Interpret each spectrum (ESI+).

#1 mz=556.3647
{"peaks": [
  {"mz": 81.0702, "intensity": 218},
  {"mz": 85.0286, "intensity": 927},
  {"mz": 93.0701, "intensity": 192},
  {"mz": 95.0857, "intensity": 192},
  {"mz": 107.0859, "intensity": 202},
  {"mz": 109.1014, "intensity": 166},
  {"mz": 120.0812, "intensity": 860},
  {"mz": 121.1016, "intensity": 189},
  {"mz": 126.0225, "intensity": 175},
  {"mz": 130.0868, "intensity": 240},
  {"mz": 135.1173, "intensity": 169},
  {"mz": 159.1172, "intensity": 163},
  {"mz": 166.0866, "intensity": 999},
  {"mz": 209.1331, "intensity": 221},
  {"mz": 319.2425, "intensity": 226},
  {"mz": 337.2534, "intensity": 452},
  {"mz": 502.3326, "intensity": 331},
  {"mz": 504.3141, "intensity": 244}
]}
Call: Likely Phe-CA, CC(CCC(=O)NC(Cc1ccccc1)C(=O)O)C1CCC2C3C(O)CC4CC(O)CCC4(C)C3CC(O)C12C or a close isomer (C33H49NO6, [M+H]+). Estimated probability 0.89. Retention time: 4.6 min.
Peak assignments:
- 81.0702: C6H9+
- 85.0286: C4H5O2+
- 93.0701: C7H9+
- 95.0857: C7H11+
- 107.0859: C8H11+
- 109.1014: C8H13+
- 120.0812: C8H10N+
- 121.1016: C9H13+
- 130.0868: C6H12NO2+
- 135.1173: C10H15+
- 159.1172: C12H15+
- 166.0866: C9H12NO2+
- 209.1331: C16H17+
- 319.2425: C24H31+
- 337.2534: C24H33O+
- 502.3326: C33H44NO3+ (loss of 3 H2O)
- 504.3141: C32H42NO4+ (loss of CH8O2)
Structure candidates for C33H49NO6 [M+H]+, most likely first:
- Phe-CA, CC(CCC(=O)NC(Cc1ccccc1)C(=O)O)C1CCC2C3C(O)CC4CC(O)CCC4(C)C3CC(O)C12C, p=0.10
- something else, p=0.90

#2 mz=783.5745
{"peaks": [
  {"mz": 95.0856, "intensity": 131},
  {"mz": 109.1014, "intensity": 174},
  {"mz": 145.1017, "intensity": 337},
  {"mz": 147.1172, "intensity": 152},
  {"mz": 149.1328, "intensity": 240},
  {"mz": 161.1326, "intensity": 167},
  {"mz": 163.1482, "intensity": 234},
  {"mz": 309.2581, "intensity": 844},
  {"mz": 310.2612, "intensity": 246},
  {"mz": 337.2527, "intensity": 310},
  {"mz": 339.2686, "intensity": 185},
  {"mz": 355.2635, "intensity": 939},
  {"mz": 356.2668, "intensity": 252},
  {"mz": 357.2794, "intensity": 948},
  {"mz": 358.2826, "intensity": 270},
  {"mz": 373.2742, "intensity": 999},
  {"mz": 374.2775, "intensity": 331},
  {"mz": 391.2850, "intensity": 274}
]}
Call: Ion formula probably C48H79O8+. Estimated probability 0.59. Retention time: 4.7 min.
Peak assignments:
- 95.0856: C7H11+
- 109.1014: C8H13+
- 145.1017: C11H13+
- 147.1172: C11H15+
- 149.1328: C11H17+
- 161.1326: C12H17+
- 163.1482: C12H19+
- 309.2581: C23H33+
- 337.2527: C24H33O+
- 339.2686: C24H35O+
- 355.2635: C24H35O2+
- 357.2794: C24H37O2+
- 373.2742: C24H37O3+
- 391.2850: C24H39O4+

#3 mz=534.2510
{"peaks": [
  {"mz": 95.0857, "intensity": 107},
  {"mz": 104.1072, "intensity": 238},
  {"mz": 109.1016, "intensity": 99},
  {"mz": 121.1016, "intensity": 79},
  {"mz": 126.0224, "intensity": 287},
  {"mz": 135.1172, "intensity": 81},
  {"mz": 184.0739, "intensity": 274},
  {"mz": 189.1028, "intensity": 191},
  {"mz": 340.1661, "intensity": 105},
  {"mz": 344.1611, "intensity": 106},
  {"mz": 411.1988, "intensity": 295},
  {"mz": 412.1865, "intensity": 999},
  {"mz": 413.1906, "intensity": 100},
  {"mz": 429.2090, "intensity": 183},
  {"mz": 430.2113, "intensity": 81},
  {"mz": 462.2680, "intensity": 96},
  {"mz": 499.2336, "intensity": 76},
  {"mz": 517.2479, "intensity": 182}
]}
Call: Low-mass fragments fit 135.1172 C10H15+, 121.1016 C9H13+, 109.1016 C8H13+, 104.1072 C5H14NO+, 95.0857 C7H11+. Commonly read as 104.1072 (choline), though other structures fit. No formula scored well. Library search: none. Retention time: 4.7 min.

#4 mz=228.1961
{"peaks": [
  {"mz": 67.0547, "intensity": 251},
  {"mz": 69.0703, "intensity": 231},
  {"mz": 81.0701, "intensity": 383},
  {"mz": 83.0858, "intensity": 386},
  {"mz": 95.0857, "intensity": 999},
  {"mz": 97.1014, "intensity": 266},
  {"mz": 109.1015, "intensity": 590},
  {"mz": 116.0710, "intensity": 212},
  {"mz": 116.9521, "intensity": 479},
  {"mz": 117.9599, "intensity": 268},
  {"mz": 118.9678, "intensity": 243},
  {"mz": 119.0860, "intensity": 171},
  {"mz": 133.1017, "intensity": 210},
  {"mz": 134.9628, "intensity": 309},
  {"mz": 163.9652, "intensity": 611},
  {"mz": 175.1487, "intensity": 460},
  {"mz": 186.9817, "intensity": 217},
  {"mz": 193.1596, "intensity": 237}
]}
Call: [M+H]+ of C13H25NO2, probably 1-(heptan-2-ylamino)cyclopentane-1-carboxylic acid, CCCCCC(C)NC1(C(=O)O)CCCC1. Likely class: Carboxylic acids and derivatives. Estimated probability 0.81. Retention time: 5.8 min.
Peak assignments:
- 67.0547: C5H7+
- 69.0703: C5H9+
- 81.0701: C6H9+
- 83.0858: C6H11+
- 95.0857: C7H11+
- 97.1014: C7H13+
- 109.1015: C8H13+
- 116.0710: C5H10NO2+
- 119.0860: C9H11+
- 133.1017: C10H13+ (loss of C3H13NO2)
- 175.1487: C13H19+ (loss of 2 H2O + NH3)
- 193.1596: C13H21O+ (loss of H2O + NH3)
Structure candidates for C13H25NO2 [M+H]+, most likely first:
- 1-(heptan-2-ylamino)cyclopentane-1-carboxylic acid, CCCCCC(C)NC1(C(=O)O)CCCC1, p=0.81
- something else, p=0.19

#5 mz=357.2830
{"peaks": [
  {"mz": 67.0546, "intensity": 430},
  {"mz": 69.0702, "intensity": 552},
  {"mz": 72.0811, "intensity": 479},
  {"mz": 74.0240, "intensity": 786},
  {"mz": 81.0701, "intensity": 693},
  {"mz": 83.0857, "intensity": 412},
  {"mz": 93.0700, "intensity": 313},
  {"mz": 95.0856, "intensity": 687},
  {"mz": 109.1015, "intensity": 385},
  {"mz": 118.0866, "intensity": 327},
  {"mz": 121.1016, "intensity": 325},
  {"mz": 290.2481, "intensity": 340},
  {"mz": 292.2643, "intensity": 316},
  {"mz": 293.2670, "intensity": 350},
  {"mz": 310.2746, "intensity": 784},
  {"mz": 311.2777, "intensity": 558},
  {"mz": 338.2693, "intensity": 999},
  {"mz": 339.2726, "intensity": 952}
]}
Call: C20H38NO4+; most likely C20H37NO4 as [M+H]+. No structure assigned. The selected precursor is its M+1 isotope peak. Estimated probability 0.86. Retention time: 5.8 min.

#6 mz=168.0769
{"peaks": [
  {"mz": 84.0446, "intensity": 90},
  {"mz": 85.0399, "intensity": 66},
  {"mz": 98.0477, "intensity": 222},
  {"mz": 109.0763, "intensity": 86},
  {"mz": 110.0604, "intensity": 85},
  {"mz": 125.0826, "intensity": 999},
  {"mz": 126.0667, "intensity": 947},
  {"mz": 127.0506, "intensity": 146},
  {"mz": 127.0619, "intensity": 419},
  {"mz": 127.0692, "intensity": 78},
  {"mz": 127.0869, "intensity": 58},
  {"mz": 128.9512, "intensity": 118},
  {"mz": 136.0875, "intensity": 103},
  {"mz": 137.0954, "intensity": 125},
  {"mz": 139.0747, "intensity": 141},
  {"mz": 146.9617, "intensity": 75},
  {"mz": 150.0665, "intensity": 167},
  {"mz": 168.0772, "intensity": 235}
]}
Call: C7H10N3O2+; most likely C7H9N3O2 as [M+H]+. No structure assigned. Retention time: 5.9 min.

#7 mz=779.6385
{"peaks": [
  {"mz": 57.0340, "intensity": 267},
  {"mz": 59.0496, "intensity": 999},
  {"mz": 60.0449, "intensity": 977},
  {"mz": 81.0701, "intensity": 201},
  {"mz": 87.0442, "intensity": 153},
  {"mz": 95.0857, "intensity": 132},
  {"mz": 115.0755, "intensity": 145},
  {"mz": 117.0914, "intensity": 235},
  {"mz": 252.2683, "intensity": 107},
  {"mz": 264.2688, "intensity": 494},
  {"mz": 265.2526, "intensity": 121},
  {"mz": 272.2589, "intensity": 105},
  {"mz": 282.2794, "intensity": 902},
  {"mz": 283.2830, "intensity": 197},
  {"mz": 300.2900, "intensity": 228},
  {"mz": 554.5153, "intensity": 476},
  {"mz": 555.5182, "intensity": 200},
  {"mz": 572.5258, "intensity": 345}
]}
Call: Low-mass fragments fit 117.0914 C6H13O2+, 115.0755 C6H11O2+, 95.0857 C7H11+, 87.0442 C4H7O2+, 81.0701 C6H9+, 60.0449 C2H6NO+, 59.0496 C3H7O+, 57.0340 C3H5O+. No formula scored well. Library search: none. Retention time: 6.3 min.

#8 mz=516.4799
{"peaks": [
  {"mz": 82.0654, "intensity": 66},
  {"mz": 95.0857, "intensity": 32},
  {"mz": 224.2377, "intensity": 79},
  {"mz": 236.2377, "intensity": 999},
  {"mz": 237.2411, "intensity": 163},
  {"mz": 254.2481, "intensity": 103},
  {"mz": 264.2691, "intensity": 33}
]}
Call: Low-mass fragments fit 82.0654 C5H8N+. Candidate ion formulas, none certain: C34H62NO2+ 0.32. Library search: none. Retention time: 6.4 min.

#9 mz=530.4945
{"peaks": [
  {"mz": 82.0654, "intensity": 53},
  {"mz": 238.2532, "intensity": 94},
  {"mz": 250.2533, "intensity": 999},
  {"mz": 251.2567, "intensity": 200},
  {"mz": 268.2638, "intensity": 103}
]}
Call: C35H64NO2+; most likely C35H65NO3 as [M+H-H2O]+. No structure assigned. Estimated probability 0.83. Retention time: 6.7 min.
Peak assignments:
- 82.0654: C5H8N+
- 238.2532: C16H32N+
- 250.2533: C17H32N+
- 268.2638: C17H34NO+

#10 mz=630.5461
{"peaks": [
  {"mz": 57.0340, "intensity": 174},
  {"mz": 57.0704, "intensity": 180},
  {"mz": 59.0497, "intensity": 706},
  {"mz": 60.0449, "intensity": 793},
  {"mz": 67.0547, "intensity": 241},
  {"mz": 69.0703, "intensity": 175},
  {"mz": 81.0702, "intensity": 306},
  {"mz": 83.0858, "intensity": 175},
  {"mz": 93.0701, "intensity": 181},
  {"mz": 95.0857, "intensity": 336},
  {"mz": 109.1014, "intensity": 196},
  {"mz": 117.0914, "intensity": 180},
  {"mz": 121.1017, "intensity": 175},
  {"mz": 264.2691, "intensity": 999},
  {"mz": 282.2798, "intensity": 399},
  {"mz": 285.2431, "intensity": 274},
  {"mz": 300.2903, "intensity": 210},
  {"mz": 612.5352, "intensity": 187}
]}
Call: A weak lead: Cer 40:5;O3, C40H71NO4, [M+H]+. Estimated probability 0.53. Retention time: 6.7 min.
Peak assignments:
- 57.0340: C3H5O+
- 57.0704: C4H9+
- 59.0497: C3H7O+
- 60.0449: C2H6NO+
- 67.0547: C5H7+
- 69.0703: C5H9+
- 81.0702: C6H9+
- 83.0858: C6H11+
- 93.0701: C7H9+
- 95.0857: C7H11+
- 109.1014: C8H13+
- 117.0914: C6H13O2+
- 121.1017: C9H13+
- 264.2691: C18H34N+
- 282.2798: C18H36NO+
- 285.2431: C17H33O3+
- 300.2903: C18H38NO2+
- 612.5352: C40H70NO3+ (loss of H2O)

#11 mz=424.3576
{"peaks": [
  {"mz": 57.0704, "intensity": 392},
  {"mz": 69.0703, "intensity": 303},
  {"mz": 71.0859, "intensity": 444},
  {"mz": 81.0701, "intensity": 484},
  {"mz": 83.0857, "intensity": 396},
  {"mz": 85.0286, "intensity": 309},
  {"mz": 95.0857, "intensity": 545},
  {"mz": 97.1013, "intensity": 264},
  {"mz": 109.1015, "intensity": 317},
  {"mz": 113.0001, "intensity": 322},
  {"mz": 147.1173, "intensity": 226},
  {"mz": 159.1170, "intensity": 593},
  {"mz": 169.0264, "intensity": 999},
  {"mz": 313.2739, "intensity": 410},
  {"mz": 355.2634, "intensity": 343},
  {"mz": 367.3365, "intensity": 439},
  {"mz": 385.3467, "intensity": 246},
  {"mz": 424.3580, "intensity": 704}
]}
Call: Low-mass fragments fit 159.1170 C12H15+, 147.1173 C11H15+, 109.1015 C8H13+, 97.1013 C7H13+, 95.0857 C7H11+, 85.0286 C4H5O2+, 83.0857 C6H11+, 81.0701 C6H9+, 71.0859 C5H11+, 69.0703 C5H9+, 57.0704 C4H9+. No formula scored well. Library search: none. Retention time: 7.2 min.

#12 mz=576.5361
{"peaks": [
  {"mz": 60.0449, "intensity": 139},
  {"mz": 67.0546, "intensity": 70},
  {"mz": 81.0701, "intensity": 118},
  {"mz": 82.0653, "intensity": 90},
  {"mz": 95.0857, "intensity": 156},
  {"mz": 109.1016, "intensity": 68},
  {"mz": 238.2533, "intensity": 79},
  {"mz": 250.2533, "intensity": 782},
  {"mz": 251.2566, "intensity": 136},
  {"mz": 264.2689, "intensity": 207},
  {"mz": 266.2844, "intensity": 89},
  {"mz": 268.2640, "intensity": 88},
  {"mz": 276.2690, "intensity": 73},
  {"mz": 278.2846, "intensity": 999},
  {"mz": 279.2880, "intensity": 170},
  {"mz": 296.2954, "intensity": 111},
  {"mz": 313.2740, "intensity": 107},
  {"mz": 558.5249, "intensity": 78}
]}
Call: C37H70NO3+; most likely C37H69NO3 as [M+H]+. No structure assigned. Estimated probability 0.86. Retention time: 7.3 min.
Peak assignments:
- 60.0449: C2H6NO+
- 67.0546: C5H7+
- 81.0701: C6H9+
- 82.0653: C5H8N+
- 95.0857: C7H11+
- 109.1016: C8H13+
- 238.2533: C16H32N+
- 250.2533: C17H32N+
- 264.2689: C18H34N+
- 266.2844: C18H36N+
- 268.2640: C17H34NO+
- 276.2690: C19H34N+
- 278.2846: C19H36N+
- 296.2954: C19H38NO+
- 313.2740: C19H37O3+
- 558.5249: C37H68NO2+ (loss of H2O)

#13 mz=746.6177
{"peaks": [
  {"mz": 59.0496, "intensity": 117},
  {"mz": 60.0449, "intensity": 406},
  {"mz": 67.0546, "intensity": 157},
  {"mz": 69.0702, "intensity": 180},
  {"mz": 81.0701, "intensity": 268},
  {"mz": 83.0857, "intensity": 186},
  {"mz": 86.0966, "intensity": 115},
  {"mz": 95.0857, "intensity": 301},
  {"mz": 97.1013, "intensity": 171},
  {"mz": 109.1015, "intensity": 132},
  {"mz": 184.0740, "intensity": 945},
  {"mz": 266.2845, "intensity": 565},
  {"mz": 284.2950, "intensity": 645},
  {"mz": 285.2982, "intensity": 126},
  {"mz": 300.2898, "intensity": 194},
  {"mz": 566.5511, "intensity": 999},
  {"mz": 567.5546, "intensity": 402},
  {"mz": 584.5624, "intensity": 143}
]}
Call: Low-mass fragments fit 109.1015 C8H13+, 97.1013 C7H13+, 95.0857 C7H11+, 86.0966 C5H12N+, 83.0857 C6H11+, 81.0701 C6H9+, 69.0702 C5H9+, 67.0546 C5H7+, 60.0449 C2H6NO+, 59.0496 C3H7O+. Candidate ion formulas, none certain: C41H85N3O6P+ 0.25. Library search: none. Retention time: 7.4 min.

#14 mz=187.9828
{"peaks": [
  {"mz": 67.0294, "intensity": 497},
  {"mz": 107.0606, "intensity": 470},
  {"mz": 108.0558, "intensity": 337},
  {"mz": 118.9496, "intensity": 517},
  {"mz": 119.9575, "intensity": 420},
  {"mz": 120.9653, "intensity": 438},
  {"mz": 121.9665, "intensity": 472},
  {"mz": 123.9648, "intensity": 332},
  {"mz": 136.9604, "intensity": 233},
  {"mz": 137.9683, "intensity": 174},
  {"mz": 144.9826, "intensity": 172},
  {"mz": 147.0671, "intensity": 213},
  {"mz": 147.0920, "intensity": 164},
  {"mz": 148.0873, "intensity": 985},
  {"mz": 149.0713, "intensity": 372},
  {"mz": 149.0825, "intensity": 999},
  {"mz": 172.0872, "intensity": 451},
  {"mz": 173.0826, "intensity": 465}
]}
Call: No formula scored well. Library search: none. Retention time: 7.4 min.

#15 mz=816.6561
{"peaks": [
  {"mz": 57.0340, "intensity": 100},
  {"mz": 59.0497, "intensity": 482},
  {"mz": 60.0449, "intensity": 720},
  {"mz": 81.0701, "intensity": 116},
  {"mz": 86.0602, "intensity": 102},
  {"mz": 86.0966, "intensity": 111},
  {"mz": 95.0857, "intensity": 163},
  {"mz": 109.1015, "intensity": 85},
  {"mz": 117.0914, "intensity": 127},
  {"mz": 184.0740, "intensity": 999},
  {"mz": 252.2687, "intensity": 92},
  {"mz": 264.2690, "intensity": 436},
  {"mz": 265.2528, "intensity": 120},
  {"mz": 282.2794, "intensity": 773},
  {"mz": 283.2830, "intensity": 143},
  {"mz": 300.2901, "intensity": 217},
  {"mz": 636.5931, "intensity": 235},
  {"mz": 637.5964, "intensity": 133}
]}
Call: Losses from the precursor: C6H12O6 to 636.5931. Low-mass fragments fit 117.0914 C6H13O2+, 109.1015 C8H13+, 95.0857 C7H11+, 86.0966 C5H12N+, 86.0602 C4H8NO+, 81.0701 C6H9+, 60.0449 C2H6NO+, 59.0497 C3H7O+, 57.0340 C3H5O+. No formula scored well. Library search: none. Retention time: 7.4 min.

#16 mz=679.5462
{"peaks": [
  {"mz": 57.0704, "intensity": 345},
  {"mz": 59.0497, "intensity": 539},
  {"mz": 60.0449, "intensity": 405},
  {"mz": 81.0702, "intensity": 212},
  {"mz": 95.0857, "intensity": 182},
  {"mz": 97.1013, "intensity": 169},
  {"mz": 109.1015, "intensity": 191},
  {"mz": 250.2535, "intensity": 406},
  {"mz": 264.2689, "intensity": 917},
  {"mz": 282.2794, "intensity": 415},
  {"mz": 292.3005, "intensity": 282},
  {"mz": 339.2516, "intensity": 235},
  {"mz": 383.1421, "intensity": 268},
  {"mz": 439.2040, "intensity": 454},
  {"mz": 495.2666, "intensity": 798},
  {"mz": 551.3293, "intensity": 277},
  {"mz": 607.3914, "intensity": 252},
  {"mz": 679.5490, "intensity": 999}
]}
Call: Ion formula probably C39H76NaO7+. This ion alone may not settle the call. Some main peaks are unassigned, so the spectrum may be mixed. Retention time: 7.5 min.

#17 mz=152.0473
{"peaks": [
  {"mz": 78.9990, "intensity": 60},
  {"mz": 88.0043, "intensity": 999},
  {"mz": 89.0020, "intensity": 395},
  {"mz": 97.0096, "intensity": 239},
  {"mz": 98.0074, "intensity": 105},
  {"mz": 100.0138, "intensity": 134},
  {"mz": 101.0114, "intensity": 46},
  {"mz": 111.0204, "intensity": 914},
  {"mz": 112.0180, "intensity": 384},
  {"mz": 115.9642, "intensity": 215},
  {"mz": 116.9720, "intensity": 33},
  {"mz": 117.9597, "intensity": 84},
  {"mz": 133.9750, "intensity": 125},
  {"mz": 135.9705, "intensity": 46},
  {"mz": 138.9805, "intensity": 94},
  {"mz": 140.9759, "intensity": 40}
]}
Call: Ion formula probably C6H11KNO+. This ion alone may not settle the call. Some main peaks are unassigned, so the spectrum may be mixed. Retention time: 7.6 min.

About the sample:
Source: Mus musculus
Acquired on: Q-Exactive
Material: feces
Project: assorted dataset
Keywords: hypoxia atherosclerosis sleep apnea
Repository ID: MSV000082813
